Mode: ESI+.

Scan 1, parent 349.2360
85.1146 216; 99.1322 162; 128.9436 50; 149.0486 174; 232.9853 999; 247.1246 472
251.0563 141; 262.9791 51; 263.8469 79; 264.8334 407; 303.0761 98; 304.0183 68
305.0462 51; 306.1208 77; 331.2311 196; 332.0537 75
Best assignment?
Ion formula probably C21H33O4+. A better scan would help confirm this. Much of the strong signal is not assigned to this ion. RT 1.0 min.

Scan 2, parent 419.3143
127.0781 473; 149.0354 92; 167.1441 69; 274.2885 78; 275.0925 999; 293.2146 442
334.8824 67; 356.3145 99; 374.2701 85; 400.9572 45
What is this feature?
Ion formula probably C26H43O4+. A better scan would help confirm this. Much of the strong signal is not assigned to this ion. RT 0.6 min.

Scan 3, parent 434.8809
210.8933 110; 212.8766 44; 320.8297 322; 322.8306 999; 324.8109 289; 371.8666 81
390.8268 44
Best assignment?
Reads as inorganic or metal-containing ion. (p = 0.65). RT 0.7 min.

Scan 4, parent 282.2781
95.0855 100 (C7H11+); 97.0647 44 (C6H9O+); 97.1011 151 (C7H13+); 100.0756 69 (C5H10NO+); 107.0854 36 (C8H11+); 109.1011 90 (C8H13+)
111.0803 61 (C7H11O+); 111.1168 111 (C8H15+); 114.0912 124 (C6H12NO+); 121.1011 89 (C9H13+); 123.1166 57 (C9H15+); 125.0958 61 (C8H13O+)
125.1323 36 (C9H17+); 128.1068 98 (C7H14NO+); 135.1167 137 (C10H15+); 137.1322 38 (C10H17+); 139.1116 53 (C9H15O+); 142.1224 70 (C8H16NO+)
149.1323 128 (C11H17+); 151.1479 33 (C11H19+); 153.1271 39 (C10H17O+); 156.1381 53 (C9H18NO+); 163.1479 82; 165.1635 28 (C12H21+)
167.1427 29 (C11H19O+); 170.1537 41 (C10H20NO+); 177.1634 60; 181.1582 26 (C12H21O+); 184.1692 40 (C11H22NO+); 191.1791 44
198.1849 34 (C12H24NO+); 212.2007 32 (C13H26NO+); 226.2161 31 (C14H28NO+); 247.2416 382 (C18H31+); 265.2522 327 (C18H33O+); 282.2788 999 (precursor)
What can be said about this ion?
Tentatively the lipid FA 18:1 amide (C18H35NO, [M+H]+). (p = 0.53). RT 1.1 min.

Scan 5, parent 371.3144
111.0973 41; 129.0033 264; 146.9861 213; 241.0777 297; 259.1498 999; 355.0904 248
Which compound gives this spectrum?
Ion formula C22H43O4+; adduct and structure open. A better scan would help confirm this. Much of the strong signal is not assigned to this ion. RT 0.5 min.

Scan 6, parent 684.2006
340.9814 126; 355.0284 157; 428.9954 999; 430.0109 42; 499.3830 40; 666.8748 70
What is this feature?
Reads as siloxane background ion. A better scan would help confirm this. (p = 0.93). RT 0.8 min.

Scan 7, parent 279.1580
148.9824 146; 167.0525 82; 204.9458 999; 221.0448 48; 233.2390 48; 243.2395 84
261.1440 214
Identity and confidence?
Ion formula probably C16H23O4+. Much of the strong signal is not assigned to this ion. RT 0.5 min.

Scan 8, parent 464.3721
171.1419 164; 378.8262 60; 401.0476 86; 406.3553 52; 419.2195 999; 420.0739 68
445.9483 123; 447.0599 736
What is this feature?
Ion formula probably C28H50NO4+. Much of the strong signal is not assigned to this ion. RT 0.7 min.

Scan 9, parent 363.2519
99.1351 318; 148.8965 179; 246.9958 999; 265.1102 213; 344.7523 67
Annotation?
Ion formula probably C22H35O4+. A better scan would help confirm this. Much of the strong signal is not assigned to this ion. RT 0.3 min.

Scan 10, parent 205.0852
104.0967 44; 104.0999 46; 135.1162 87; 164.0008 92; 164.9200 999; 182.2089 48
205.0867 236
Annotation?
Reads as inorganic or metal-containing ion. A better scan would help confirm this. (p = 0.78). RT 1.0 min.

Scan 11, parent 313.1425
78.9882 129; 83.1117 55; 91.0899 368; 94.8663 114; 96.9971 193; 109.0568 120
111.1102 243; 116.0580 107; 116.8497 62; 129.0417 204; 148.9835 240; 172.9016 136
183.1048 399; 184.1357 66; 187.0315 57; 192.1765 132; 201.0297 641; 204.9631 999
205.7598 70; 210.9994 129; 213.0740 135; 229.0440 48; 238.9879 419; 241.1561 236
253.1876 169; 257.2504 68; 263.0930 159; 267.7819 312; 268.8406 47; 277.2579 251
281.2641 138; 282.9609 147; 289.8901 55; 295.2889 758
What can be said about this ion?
Ion formula probably C19H21O4+. A better scan would help confirm this. RT 0.9 min.

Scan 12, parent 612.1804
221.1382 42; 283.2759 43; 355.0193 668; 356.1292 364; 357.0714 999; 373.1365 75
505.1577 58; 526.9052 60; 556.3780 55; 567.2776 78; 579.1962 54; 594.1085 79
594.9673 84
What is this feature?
Reads as siloxane background ion. A better scan would help confirm this. (p = 0.93). RT 1.0 min.

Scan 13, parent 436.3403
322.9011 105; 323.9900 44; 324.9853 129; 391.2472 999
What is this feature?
Ion formula probably C26H46NO4+. A better scan would help confirm this. Much of the strong signal is not assigned to this ion. RT 0.3 min.

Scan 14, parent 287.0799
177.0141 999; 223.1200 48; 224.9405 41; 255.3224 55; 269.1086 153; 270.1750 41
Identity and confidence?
Ion formula probably C10H15N4O4S+. A better scan would help confirm this. Much of the strong signal is not assigned to this ion. RT 0.3 min.

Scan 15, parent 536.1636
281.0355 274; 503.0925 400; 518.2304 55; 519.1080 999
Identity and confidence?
Reads as siloxane background ion. A better scan would help confirm this. (p = 0.93). RT 0.5 min.

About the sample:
Organism or sample type: Mus musculus
Mass spectrometer: LTQ Orbitrap Velos
Time: 2 days
Extract: MPLEx chloroform/methanol, lipid phase
Method: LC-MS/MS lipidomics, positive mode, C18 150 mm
Strain: C57BL/6J
Treatment: wild-type West Nile virus
Material: brain cortex
Project: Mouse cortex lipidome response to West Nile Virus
